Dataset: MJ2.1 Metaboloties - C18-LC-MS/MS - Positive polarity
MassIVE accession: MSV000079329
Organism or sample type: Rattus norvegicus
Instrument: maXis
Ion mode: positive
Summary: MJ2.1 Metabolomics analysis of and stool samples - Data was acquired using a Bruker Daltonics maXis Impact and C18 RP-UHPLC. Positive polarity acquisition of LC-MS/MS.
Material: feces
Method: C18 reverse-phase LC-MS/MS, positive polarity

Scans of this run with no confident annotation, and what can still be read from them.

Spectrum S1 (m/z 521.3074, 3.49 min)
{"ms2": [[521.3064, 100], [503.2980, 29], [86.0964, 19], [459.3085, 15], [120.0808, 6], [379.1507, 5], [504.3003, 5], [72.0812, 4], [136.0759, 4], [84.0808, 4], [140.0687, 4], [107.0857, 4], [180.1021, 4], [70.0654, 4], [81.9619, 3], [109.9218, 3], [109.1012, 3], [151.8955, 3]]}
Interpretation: Losses from the precursor: H2O to 503.2980. Small ions: 136.0759 C8H10NO+, 120.0808 C8H10N+, 109.1012 C8H13+, 107.0857 C8H11+, 86.0964 C5H12N+, 84.0808 C5H10N+, 72.0812 C4H10N+, 70.0654 C4H8N+. Commonly read as 120.0808 (phenylalanine immonium), 86.0964 (leucine or isoleucine immonium), though other structures fit.

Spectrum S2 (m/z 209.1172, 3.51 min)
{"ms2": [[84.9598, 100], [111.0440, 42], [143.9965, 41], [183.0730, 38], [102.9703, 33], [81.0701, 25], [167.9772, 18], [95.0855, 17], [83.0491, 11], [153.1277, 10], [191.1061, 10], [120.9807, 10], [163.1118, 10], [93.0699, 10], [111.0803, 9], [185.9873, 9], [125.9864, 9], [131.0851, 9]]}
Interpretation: Reads as calcium adduct ion (CaC6H21N2O3+). Confidence 0.59.

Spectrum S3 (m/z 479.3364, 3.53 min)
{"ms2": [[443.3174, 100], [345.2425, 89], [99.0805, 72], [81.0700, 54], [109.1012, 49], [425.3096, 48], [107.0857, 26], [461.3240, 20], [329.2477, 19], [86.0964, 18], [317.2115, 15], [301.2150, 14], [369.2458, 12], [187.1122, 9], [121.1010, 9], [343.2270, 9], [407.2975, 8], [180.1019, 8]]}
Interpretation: Losses from the precursor: 2 H2O to 443.3174. Small ions: 121.1010 C9H13+, 109.1012 C8H13+, 107.0857 C8H11+, 99.0805 C6H11O+, 86.0964 C5H12N+, 81.0700 C6H9+. Commonly read as 86.0964 (leucine or isoleucine immonium), though other structures fit.

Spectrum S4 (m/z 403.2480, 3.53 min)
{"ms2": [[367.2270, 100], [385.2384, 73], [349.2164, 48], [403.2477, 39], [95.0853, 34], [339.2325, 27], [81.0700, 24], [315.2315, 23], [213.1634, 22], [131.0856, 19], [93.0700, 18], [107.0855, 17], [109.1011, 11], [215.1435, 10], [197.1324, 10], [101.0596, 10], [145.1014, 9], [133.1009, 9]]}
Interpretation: Ion C24H35O5+, likely [M+H]+ of C24H34O5; structure open. Likely class: Steroids and steroid derivatives. This scan alone may not settle the call. Confidence 0.76.
Chance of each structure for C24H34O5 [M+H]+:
- Dehydrocholic acid, CC(CCC(=O)O)C1CCC2C3C(=O)CC4CC(=O)CCC4(C)C3CC(=O)C12C, p=18%
- CC(CCC(=O)O)C1CCC2C3CC(=O)C4CC(=O)CCC4(C)C3CC(=O)C12C, p=5%
- 3,12,15-Trioxo-5beta-cholan-24-oic Acid, CC(CCC(=O)O)C1CC(=O)C2C3CCC4CC(=O)CCC4(C)C3CC(=O)C12C, p=3%
- not listed, p=74%
Fragment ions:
- 403.2477 C24H35O5+ (precursor)
- 385.2384 C24H33O4+
- 367.2270 C24H31O3+
- 349.2164 C24H29O2+
- 339.2325 C23H31O2+
- 315.2315 C21H31O2+
- 215.1435 C15H19O+
- 213.1634 C16H21+
- 197.1324 C15H17+
- 145.1014 C11H13+
- 133.1009 C10H13+
- 131.0856 C10H11+
- 109.1011 C8H13+
- 107.0855 C8H11+
- 101.0596 C5H9O2+
- 95.0853 C7H11+
- 93.0700 C7H9+
- 81.0700 C6H9+

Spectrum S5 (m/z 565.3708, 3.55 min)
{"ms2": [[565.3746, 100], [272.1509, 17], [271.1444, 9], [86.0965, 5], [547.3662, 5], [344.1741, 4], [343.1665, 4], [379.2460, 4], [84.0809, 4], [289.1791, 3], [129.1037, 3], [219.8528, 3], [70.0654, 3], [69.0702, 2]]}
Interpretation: Small ions: 86.0965 C5H12N+, 84.0809 C5H10N+, 70.0654 C4H8N+, 69.0702 C5H9+. Commonly read as 86.0965 (leucine or isoleucine immonium), 84.0809 (lysine or pipecolate immonium), 70.0654 (proline immonium), though other structures fit.

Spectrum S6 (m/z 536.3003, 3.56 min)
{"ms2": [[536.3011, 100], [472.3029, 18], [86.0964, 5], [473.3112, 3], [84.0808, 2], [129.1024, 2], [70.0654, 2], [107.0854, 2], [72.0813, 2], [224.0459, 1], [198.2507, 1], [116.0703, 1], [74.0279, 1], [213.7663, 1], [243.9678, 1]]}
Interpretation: Small ions: 129.1024 C6H13N2O+, 116.0703 C5H10NO2+, 107.0854 C8H11+, 86.0964 C5H12N+, 84.0808 C5H10N+, 72.0813 C4H10N+, 70.0654 C4H8N+. Commonly read as 86.0964 (leucine or isoleucine immonium), though other structures fit.

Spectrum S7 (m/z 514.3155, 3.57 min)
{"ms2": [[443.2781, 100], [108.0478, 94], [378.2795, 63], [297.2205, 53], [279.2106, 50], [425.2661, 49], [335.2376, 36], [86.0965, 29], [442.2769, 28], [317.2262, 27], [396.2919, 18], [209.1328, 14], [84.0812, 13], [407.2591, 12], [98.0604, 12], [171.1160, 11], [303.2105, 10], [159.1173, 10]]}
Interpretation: Small ions: 171.1160 C13H15+, 159.1173 C12H15+, 98.0604 C5H8NO+, 86.0965 C5H12N+, 84.0812 C5H10N+. Commonly read as 86.0965 (leucine or isoleucine immonium), though other structures fit.

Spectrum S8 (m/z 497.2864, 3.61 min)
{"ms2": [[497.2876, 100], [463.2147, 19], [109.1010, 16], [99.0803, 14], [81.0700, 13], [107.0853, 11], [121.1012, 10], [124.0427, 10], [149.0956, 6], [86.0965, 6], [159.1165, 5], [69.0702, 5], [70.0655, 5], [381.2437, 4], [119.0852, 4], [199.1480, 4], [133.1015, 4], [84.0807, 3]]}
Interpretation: Small ions: 159.1165 C12H15+, 133.1015 C10H13+, 121.1012 C9H13+, 119.0852 C9H11+, 109.1010 C8H13+, 107.0853 C8H11+, 86.0965 C5H12N+, 84.0807 C5H10N+, 81.0700 C6H9+, 70.0655 C4H8N+, 69.0702 C5H9+. Commonly read as 86.0965 (leucine or isoleucine immonium), 84.0807 (lysine or pipecolate immonium), 70.0655 (proline immonium), though other structures fit.

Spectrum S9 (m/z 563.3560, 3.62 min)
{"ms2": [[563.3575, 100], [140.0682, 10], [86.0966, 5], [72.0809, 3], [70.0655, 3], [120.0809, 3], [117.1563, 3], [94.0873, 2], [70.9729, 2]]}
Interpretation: Small ions: 120.0809 C8H10N+, 86.0966 C5H12N+, 72.0809 C4H10N+, 70.0655 C4H8N+. Commonly read as 120.0809 (phenylalanine immonium), 86.0966 (leucine or isoleucine immonium), 70.0655 (proline immonium), though other structures fit.

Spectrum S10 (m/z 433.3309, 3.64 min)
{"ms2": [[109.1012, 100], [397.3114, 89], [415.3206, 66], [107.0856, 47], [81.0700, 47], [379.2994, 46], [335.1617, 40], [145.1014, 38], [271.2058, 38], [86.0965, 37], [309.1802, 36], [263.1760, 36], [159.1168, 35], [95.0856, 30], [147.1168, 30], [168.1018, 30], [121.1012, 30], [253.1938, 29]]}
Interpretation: Losses from the precursor: H2O to 415.3206, 2 H2O to 397.3114, 3 H2O to 379.2994. Small ions: 159.1168 C12H15+, 147.1168 C11H15+, 145.1014 C11H13+, 121.1012 C9H13+, 109.1012 C8H13+, 107.0856 C8H11+, 95.0856 C7H11+, 86.0965 C5H12N+, 81.0700 C6H9+. Commonly read as 86.0965 (leucine or isoleucine immonium), though other structures fit.

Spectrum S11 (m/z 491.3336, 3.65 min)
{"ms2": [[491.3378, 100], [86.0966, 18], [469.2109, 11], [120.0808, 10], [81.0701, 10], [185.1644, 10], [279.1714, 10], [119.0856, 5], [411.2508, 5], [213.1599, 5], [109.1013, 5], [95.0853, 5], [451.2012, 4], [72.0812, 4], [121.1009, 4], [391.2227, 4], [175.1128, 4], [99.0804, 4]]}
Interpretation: Small ions: 121.1009 C9H13+, 120.0808 C8H10N+, 119.0856 C9H11+, 109.1013 C8H13+, 95.0853 C7H11+, 86.0966 C5H12N+, 81.0701 C6H9+, 72.0812 C4H10N+. Commonly read as 120.0808 (phenylalanine immonium), 86.0966 (leucine or isoleucine immonium), though other structures fit.

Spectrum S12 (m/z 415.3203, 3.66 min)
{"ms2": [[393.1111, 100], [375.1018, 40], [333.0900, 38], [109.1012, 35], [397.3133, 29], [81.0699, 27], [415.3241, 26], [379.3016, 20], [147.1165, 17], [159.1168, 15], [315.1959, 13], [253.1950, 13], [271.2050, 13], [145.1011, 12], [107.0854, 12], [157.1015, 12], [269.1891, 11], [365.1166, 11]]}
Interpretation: The ion is C27H43O3+. Likely class: Steroids and steroid derivatives. Confidence 0.99.
Fragment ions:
- 415.3241 C27H43O3+ (precursor)
- 379.3016 C27H39O+
- 315.1959 C20H27O3+
- 271.2050 C19H27O+
- 269.1891 C19H25O+
- 253.1950 C19H25+
- 159.1168 C12H15+
- 157.1015 C12H13+
- 147.1165 C11H15+
- 145.1011 C11H13+
- 109.1012 C8H13+
- 107.0854 C8H11+
- 81.0699 C6H9+

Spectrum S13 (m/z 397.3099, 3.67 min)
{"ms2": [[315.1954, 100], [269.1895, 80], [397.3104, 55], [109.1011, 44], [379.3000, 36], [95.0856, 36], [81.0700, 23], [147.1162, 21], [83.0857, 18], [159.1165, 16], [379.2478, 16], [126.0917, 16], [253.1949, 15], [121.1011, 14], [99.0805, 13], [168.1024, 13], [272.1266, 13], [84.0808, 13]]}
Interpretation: Losses from the precursor: H2O to 379.3000. Small ions: 159.1165 C12H15+, 147.1162 C11H15+, 126.0917 C7H12NO+, 121.1011 C9H13+, 109.1011 C8H13+, 99.0805 C6H11O+, 95.0856 C7H11+, 84.0808 C5H10N+, 83.0857 C6H11+, 81.0700 C6H9+.

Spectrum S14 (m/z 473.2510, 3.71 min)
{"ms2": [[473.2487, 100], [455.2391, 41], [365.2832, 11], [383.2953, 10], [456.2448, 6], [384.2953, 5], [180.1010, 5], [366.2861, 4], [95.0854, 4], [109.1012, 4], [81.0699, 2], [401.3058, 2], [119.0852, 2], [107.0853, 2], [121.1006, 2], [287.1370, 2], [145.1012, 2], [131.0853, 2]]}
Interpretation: Ion C25H38NaO7+, likely [M+Na]+ of C25H38O7; structure open. Confidence 0.80.
Fragment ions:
- 473.2487 C25H38NaO7+ (precursor)
- 455.2391 C25H36NaO6+
- 121.1006 C9H13+
- 119.0852 C9H11+
- 109.1012 C8H13+
- 107.0853 C8H11+
- 95.0854 C7H11+
- 81.0699 C6H9+

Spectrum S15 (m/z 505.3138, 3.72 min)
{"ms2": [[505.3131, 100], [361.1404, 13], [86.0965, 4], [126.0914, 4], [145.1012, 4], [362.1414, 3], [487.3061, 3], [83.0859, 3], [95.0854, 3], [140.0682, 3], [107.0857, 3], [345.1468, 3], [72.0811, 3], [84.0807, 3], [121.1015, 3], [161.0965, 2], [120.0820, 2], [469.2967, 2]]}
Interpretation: Small ions: 145.1012 C11H13+, 126.0914 C7H12NO+, 121.1015 C9H13+, 107.0857 C8H11+, 95.0854 C7H11+, 86.0965 C5H12N+, 84.0807 C5H10N+, 83.0859 C6H11+, 72.0811 C4H10N+. Commonly read as 86.0965 (leucine or isoleucine immonium), 84.0807 (lysine or pipecolate immonium), though other structures fit.

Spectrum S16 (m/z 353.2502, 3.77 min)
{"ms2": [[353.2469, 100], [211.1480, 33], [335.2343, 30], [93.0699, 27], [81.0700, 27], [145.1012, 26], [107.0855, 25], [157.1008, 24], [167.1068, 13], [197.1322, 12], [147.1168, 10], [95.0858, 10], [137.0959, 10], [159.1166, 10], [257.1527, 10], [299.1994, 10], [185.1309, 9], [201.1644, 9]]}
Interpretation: Small ions: 147.1168 C11H15+, 145.1012 C11H13+, 107.0855 C8H11+, 95.0858 C7H11+, 93.0699 C7H9+, 81.0700 C6H9+.

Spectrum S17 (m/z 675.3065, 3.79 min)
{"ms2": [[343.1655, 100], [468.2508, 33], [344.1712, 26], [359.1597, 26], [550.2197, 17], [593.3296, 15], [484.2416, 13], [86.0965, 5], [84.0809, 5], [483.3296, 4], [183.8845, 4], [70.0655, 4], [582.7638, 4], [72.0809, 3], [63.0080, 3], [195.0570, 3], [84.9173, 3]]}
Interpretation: Small ions: 86.0965 C5H12N+. Candidate ion formulas, none certain: C37H47N4O4S2+ 0.10.

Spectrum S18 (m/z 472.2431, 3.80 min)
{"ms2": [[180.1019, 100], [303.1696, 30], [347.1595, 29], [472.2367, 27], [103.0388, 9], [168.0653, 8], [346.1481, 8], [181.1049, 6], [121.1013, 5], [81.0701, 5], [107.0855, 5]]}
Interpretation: Best ion formula, uncertain: C25H34N3O6+. This ion alone may not settle the call. Confidence 0.51.
Fragment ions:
- 347.1595 C18H23N2O5+
- 303.1696 C17H23N2O3+
- 180.1019 C10H14NO2+
- 168.0653 C8H10NO3+
- 121.1013 C9H13+
- 107.0855 C8H11+
- 103.0388 C4H7O3+
- 81.0701 C6H9+

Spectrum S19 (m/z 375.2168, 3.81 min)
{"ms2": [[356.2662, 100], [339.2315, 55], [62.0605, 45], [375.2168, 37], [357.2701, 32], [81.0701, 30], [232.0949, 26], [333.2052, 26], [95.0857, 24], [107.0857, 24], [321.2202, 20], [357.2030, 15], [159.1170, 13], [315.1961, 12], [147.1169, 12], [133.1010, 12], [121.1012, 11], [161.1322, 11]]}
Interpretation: Losses from the precursor: C2H2O to 333.2052, C2H4O2 to 315.1961. Small ions: 161.1322 C12H17+, 159.1170 C12H15+, 147.1169 C11H15+, 133.1010 C10H13+, 121.1012 C9H13+, 107.0857 C8H11+, 95.0857 C7H11+, 81.0701 C6H9+, 62.0605 C2H8NO+.

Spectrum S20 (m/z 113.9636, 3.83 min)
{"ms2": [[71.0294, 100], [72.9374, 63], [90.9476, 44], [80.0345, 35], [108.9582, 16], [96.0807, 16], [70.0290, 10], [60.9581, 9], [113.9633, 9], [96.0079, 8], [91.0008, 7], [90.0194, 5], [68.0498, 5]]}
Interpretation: No confident match or formula.

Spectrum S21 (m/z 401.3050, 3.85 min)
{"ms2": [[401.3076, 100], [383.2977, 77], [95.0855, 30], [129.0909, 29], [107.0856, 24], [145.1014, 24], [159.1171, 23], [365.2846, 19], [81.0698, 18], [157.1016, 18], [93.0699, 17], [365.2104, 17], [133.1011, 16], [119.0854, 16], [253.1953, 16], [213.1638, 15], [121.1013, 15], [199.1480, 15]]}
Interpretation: The ion is C26H41O3+. Likely class: Steroids and steroid derivatives. Confidence 1.00.
Fragment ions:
- 401.3076 C26H41O3+ (precursor)
- 365.2846 C26H37O+
- 253.1953 C19H25+
- 213.1638 C16H21+
- 199.1480 C15H19+
- 159.1171 C12H15+
- 157.1016 C12H13+
- 145.1014 C11H13+
- 133.1011 C10H13+
- 129.0909 C7H13O2+
- 121.1013 C9H13+
- 119.0854 C9H11+
- 107.0856 C8H11+
- 95.0855 C7H11+
- 93.0699 C7H9+
- 81.0698 C6H9+

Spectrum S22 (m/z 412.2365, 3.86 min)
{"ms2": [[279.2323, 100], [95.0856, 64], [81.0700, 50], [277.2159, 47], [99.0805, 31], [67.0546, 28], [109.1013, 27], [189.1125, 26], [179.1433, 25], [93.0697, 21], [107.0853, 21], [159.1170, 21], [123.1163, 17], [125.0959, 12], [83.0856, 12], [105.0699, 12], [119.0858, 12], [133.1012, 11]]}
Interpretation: Ion C18H38NO7S+, likely [M+NH4]+ of C18H34O7S; structure open. Confidence 0.83.
Fragment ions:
- 189.1125 C9H17O4+
- 179.1433 C12H19O+
- 159.1170 C12H15+
- 133.1012 C10H13+
- 125.0959 C8H13O+
- 123.1163 C9H15+
- 119.0858 C9H11+
- 109.1013 C8H13+
- 107.0853 C8H11+
- 105.0699 C8H9+
- 99.0805 C6H11O+
- 95.0856 C7H11+
- 93.0697 C7H9+
- 83.0856 C6H11+
- 81.0700 C6H9+
- 67.0546 C5H7+

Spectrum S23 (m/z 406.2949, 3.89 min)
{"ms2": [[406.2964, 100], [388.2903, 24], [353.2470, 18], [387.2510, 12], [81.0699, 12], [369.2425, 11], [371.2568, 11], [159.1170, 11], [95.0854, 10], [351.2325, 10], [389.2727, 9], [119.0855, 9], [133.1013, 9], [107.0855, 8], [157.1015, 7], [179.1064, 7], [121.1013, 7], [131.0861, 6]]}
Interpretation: Ion C24H40NO4+, likely [M+NH4]+ of C24H36O4; structure open. Likely class: Steroids and steroid derivatives. This scan alone may not settle the call. Confidence 0.77.
Fragment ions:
- 406.2964 C24H40NO4+ (precursor)
- 371.2568 C24H35O3+
- 353.2470 C24H33O2+
- 179.1064 C11H15O2+
- 159.1170 C12H15+
- 157.1015 C12H13+
- 133.1013 C10H13+
- 131.0861 C10H11+
- 121.1013 C9H13+
- 119.0855 C9H11+
- 107.0855 C8H11+
- 95.0854 C7H11+
- 81.0699 C6H9+

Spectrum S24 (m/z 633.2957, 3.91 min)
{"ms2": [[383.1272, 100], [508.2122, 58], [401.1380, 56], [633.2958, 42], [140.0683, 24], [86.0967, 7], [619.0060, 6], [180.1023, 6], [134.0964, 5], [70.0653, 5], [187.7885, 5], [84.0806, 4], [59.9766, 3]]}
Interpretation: Small ions: 134.0964 C9H12N+, 86.0967 C5H12N+.

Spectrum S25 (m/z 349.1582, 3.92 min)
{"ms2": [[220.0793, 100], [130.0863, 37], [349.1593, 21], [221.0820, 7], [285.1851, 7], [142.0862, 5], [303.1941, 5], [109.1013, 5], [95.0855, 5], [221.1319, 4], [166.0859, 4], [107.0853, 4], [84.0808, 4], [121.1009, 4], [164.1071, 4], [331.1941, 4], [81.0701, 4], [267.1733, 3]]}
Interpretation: Candidate ion formulas, none certain: C18H25N2O3S+ 0.77. The first would be C18H24N2O3S as [M+H]+. Assuming C18H25N2O3S+: fragment formulas: 220.0793 C12H14NOS+, 166.0859 C9H12NO2+, 142.0862 C7H12NO2+, 130.0863 C6H12NO2+, 109.1013 C8H13+, 107.0853 C8H11+, 95.0855 C7H11+, 84.0808 C5H10N+.
